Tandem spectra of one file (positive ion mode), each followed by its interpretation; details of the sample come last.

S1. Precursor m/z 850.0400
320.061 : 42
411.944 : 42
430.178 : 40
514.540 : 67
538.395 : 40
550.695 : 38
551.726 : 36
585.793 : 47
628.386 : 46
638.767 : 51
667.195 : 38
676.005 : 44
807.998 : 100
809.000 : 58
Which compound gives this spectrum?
Losses from the precursor: C3H6 to 807.998. Eluted at 9.9 min.

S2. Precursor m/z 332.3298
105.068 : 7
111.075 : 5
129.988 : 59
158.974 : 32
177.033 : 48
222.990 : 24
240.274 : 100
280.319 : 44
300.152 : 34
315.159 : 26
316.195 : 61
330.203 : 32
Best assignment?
Best ion formula, uncertain: C23H42N+. Some main peaks are unassigned, so the spectrum may be mixed. Eluted at 9.0 min.

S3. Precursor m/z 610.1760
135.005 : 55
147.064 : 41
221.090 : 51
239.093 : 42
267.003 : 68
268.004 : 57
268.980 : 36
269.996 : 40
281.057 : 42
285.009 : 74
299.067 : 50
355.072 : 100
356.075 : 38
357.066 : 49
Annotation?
Best ion formula, uncertain: C27H32NO15+. Confidence 0.57. Eluted at 9.1 min.
Annotated peaks: 147.064 C6H11O4+ | 239.093 C12H15O5+ | 268.980 C6H5O12+ | 269.996 C2H8NO14+ | 285.009 C7H9O12+ | 355.072 C8H19O15+ | 357.066 C11H17O13+

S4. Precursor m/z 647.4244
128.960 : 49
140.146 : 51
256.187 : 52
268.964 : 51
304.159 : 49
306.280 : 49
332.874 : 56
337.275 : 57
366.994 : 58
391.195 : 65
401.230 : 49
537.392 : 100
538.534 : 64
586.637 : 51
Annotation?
Unassigned. Eluted at 7.1 min.

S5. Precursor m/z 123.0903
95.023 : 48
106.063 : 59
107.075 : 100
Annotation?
Composition C7H11N2+; not identified further. This scan alone may not settle the call. Some main peaks are unassigned, so the spectrum may be mixed. Eluted at 9.5 min.

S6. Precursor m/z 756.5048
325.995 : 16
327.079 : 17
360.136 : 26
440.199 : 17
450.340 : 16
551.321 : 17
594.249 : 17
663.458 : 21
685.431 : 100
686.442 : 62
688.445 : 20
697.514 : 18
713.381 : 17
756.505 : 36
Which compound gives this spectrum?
Losses from the precursor: C5H8 to 688.445. Eluted at 8.5 min.

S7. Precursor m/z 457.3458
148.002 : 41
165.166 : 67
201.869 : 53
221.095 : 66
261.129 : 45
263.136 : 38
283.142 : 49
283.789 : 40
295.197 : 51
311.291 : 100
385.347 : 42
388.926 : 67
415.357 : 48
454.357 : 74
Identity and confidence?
Losses from the precursor: C6H10O4 to 311.291. Low-mass fragments fit 165.166 C12H21+. Eluted at 7.1 min.

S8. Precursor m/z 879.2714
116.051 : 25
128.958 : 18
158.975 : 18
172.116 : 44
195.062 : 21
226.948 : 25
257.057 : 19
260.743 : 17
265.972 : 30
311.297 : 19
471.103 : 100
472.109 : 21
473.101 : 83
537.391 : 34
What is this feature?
No confident match or formula. Eluted at 7.9 min.

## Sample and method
MS platform: maXis
Study design: Spectral library of NIH Natural Product Library compounds, each acquired as a single pure compound at 10 µM in methanol by LC-MS/MS. There is no biological comparison; the runs serve as reference spectra.
This injection: method: Bruker maXis qTOF, positive ESI, C18 reversed phase LC-MS/MS; run type: standard
Project: NIH Natural Products Library
Accession: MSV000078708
